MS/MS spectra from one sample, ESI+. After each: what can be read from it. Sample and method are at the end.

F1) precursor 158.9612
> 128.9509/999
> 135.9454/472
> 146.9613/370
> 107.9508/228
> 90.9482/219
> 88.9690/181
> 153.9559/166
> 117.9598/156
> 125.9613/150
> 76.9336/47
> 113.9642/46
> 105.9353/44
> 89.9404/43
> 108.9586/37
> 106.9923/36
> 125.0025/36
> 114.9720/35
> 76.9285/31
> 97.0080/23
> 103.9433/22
Likely inorganic or metal-containing ion. Estimated probability 0.80. It comes off at 13.1 min.

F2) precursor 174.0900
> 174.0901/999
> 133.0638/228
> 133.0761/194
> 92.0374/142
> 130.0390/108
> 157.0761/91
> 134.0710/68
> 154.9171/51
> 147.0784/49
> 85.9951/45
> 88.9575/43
Losses from the precursor: HCN to 147.0784. Fragments with one fitting formula: 133.0761 C8H9N2+. No confident formula. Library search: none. It comes off at 13.0 min.

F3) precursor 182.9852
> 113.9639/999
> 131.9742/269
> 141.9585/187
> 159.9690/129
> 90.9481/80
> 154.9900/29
Likely inorganic or metal-containing ion. Estimated probability 0.80. It comes off at 13.1 min.

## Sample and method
Source given for the study: environmental samples
Acquired on: Q Exactive
Preparation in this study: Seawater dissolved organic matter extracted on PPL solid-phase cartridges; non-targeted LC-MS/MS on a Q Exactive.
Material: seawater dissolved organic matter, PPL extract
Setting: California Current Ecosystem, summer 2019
Extract: PPL solid-phase extraction
Study: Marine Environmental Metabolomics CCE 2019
